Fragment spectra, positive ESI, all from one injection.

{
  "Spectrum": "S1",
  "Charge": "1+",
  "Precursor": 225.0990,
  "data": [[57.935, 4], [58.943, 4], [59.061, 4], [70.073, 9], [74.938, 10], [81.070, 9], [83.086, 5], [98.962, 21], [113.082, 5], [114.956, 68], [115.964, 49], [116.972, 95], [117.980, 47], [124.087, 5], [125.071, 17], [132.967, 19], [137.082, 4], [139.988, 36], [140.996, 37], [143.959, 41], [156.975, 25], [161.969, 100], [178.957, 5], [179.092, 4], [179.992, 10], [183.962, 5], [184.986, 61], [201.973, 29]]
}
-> Reads as inorganic or metal-containing ion. This scan alone may not settle the call. (p = 0.78). Eluted at 577 s.

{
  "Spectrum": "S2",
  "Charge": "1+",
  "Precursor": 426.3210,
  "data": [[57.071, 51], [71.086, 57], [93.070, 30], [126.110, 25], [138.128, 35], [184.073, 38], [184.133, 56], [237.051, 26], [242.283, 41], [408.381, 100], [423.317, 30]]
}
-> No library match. Formula: undetermined. Low-mass fragments fit 138.128 C9H16N+, 71.086 C5H11+, 57.071 C4H9+. Eluted at 577 s.

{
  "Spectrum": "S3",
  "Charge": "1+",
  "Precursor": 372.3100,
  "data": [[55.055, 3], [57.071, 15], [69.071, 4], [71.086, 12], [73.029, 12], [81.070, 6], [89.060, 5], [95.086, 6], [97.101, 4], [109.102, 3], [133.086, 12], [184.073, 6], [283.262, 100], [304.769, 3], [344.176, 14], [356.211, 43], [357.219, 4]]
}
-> Tentative composition C21H42NO4+. This scan alone may not settle the call. (p = 0.70). Eluted at 577 s.

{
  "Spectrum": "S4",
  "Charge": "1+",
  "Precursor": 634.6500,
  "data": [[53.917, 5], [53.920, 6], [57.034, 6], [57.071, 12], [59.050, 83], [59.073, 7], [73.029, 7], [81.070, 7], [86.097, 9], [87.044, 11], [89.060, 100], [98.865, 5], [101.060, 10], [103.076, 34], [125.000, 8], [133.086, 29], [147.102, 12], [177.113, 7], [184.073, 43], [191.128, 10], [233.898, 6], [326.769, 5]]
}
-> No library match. Formula: undetermined. Low-mass fragments fit 89.060 C4H9O2+, 59.050 C3H7O+, 57.071 C4H9+. Possible markers: 89.060 (polyethylene glycol unit). Eluted at 578 s.

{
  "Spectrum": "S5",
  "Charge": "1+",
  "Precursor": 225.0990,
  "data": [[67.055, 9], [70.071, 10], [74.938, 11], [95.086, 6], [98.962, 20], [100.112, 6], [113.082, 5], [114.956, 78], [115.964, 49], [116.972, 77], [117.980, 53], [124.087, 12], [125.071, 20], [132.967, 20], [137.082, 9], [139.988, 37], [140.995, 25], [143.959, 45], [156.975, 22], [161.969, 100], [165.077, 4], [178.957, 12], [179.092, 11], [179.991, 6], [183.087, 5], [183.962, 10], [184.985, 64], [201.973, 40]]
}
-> Reads as inorganic or metal-containing ion. This scan alone may not settle the call. (p = 0.78). Eluted at 578 s.

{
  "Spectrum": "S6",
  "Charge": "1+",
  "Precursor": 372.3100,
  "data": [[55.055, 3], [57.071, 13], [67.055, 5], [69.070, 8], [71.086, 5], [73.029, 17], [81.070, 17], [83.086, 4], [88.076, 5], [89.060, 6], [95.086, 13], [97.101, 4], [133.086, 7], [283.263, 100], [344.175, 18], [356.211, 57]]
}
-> Fragments: 283.263 C18H35O2+, 81.070 C6H9+, 73.029 C3H5O2+. Tentative composition C21H42NO4+. (p = 0.63). Eluted at 578 s.

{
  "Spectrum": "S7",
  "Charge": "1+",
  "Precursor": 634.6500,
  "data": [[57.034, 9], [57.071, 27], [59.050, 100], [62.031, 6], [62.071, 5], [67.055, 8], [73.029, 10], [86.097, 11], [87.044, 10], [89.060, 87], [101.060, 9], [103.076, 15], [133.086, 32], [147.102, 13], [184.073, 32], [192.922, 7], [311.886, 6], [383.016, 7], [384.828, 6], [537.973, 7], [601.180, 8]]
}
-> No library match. Formula: undetermined. Low-mass fragments fit 89.060 C4H9O2+, 59.050 C3H7O+, 57.071 C4H9+. Possible markers: 89.060 (polyethylene glycol unit). Eluted at 579 s.

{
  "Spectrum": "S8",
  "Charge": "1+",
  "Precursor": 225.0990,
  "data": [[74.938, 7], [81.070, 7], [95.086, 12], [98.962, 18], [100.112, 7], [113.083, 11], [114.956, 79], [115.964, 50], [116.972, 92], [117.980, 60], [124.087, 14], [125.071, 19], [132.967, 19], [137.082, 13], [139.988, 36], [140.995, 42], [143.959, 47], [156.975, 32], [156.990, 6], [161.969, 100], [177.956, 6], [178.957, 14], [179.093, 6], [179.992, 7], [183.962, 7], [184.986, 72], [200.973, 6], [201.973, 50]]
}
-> Reads as inorganic or metal-containing ion. This scan alone may not settle the call. (p = 0.78). Eluted at 579 s.

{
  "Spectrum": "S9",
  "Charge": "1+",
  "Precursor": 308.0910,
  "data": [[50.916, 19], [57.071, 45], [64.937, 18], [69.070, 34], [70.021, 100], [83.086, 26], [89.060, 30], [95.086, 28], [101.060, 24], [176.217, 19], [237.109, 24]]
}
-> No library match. Formula: undetermined. Low-mass fragments fit 89.060 C4H9O2+, 69.070 C5H9+, 57.071 C4H9+. Possible markers: 89.060 (polyethylene glycol unit). Eluted at 579 s.

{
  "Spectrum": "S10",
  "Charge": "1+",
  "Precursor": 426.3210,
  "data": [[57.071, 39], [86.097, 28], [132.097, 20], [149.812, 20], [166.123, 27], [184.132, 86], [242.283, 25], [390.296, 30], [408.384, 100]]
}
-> Tentative composition C24H44NO5+. This scan alone may not settle the call. (p = 0.73). Eluted at 579 s.
Possible structures for C24H40O5 [M+NH4]+ (probability): Muricholic acid, CC(CCC(=O)O)C1CCC2C3C(O)C(O)C4CC(O)CCC4(C)C3CCC12C, p=21%; something else, p=79%

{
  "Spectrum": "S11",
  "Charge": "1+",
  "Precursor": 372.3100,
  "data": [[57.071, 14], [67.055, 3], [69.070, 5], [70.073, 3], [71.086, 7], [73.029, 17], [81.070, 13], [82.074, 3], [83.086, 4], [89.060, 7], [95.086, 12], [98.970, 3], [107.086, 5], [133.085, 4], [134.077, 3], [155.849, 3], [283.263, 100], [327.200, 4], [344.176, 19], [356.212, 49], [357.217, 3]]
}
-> Fragment formulas: 283.263 C18H35O2+, 73.029 C3H5O2+, 57.071 C4H9+. Tentative composition C21H42NO4+. (p = 0.63). Eluted at 580 s.

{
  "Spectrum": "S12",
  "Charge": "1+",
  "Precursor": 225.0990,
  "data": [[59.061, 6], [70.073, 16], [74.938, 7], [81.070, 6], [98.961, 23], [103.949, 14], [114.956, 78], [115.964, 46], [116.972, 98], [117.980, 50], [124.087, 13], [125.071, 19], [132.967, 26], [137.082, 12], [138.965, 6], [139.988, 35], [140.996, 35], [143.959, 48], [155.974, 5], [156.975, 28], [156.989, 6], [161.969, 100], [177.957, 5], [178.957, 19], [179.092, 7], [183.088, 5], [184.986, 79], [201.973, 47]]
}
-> Reads as inorganic or metal-containing ion. This scan alone may not settle the call. (p = 0.78). Eluted at 580 s.

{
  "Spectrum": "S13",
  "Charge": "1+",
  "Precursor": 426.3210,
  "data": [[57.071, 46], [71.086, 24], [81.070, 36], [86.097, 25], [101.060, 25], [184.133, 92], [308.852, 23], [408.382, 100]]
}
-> Tentative composition C24H44NO5+. This scan alone may not settle the call. (p = 0.73). Eluted at 581 s.
Possible structures for C24H40O5 [M+NH4]+ (probability): Muricholic acid, CC(CCC(=O)O)C1CCC2C3C(O)C(O)C4CC(O)CCC4(C)C3CCC12C, p=21%; something else, p=79%

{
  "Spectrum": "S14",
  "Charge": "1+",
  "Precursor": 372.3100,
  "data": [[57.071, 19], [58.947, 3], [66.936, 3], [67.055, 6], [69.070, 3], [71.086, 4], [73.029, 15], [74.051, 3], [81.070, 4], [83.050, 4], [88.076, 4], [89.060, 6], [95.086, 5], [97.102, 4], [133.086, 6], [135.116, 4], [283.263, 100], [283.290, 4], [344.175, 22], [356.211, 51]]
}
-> Tentative composition C21H42NO4+. This scan alone may not settle the call. (p = 0.70). Eluted at 581 s.

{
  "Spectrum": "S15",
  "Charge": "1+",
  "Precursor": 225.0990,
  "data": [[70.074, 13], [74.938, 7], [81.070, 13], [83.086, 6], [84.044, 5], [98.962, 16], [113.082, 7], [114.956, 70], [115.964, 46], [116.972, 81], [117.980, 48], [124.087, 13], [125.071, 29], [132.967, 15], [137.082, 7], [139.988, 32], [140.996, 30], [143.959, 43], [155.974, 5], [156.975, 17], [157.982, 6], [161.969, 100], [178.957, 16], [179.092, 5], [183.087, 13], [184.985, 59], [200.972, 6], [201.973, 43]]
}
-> Reads as inorganic or metal-containing ion. This scan alone may not settle the call. (p = 0.78). Eluted at 581 s.

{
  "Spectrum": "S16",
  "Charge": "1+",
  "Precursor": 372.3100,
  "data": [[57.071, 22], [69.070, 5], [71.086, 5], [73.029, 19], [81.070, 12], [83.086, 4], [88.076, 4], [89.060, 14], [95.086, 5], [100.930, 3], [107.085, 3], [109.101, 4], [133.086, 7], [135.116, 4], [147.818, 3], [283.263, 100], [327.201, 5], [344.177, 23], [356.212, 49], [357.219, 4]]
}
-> Tentative composition C21H42NO4+. This scan alone may not settle the call. (p = 0.70). Eluted at 582 s.

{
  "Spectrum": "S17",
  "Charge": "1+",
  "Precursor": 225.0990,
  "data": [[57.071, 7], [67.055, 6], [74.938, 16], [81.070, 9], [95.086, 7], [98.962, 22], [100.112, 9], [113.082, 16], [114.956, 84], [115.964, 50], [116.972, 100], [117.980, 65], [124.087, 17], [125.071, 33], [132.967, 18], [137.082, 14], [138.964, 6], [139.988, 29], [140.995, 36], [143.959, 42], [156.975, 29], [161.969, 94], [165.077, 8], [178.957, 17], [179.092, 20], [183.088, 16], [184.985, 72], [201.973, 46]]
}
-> Reads as inorganic or metal-containing ion. This scan alone may not settle the call. (p = 0.78). Eluted at 583 s.

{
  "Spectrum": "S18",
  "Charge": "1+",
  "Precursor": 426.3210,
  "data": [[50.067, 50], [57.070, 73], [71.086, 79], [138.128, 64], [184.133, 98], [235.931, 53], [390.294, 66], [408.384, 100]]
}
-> Assigned ions: 184.133 C10H18NO2+, 138.128 C9H16N+, 71.086 C5H11+, 57.070 C4H9+. Tentative composition C24H44NO5+. (p = 0.65). Eluted at 583 s.

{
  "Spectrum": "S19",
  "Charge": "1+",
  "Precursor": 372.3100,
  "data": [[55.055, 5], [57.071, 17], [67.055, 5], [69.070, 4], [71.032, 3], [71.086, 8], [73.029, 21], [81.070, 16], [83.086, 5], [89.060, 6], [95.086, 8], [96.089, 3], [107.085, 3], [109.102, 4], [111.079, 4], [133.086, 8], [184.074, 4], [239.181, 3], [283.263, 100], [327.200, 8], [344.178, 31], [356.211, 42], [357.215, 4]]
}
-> Main product ions: 283.263 C18H35O2+, 81.070 C6H9+, 73.029 C3H5O2+, 57.071 C4H9+. Tentative composition C21H42NO4+. (p = 0.63). Eluted at 583 s.

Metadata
Acquired on: Q Exactive
Preparation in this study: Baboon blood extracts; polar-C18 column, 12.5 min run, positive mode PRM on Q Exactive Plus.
Run type: pooled QC
Method: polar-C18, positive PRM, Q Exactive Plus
Data set: Massive UTEP BB Pos PRM 04192019
